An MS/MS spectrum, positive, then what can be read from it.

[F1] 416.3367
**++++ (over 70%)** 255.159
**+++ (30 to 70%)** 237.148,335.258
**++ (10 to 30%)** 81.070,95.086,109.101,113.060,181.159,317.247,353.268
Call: Likely formula C23H42O5 ([M+NH4]+, ion C23H46NO5+). A better scan would help confirm this. Elutes at 11.2 min.
Peaks: 81.070 C6H9+; 95.086 C7H11+; 109.101 C8H13+; 113.060 C6H9O2+; 181.159 C12H21O+; 335.258 C21H35O3+ (C2H11NO2 lost); 353.268 C21H37O4+ (C2H9NO lost)

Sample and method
Source given for the study: environmental samples
MS platform: Q Exactive
Treatment: xenobiotic mix spike
Setting: coastal seawater pier
Storage ph: 2
Time: 20 h
Dose: 100 ng
Material: seawater extracted on PPL resin
Project: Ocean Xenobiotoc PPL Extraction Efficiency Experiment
